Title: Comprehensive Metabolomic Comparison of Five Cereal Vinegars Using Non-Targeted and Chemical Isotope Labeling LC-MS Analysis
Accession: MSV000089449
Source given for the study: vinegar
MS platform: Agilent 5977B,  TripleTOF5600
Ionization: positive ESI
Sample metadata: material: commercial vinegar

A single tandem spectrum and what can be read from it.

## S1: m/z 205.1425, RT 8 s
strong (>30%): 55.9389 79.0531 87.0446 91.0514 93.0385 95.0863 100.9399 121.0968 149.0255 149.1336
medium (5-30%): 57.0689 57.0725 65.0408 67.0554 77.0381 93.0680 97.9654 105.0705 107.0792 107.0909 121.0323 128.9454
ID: Best ion formula, uncertain: C10H21O4+. Some main peaks are unassigned, so the spectrum may be mixed.
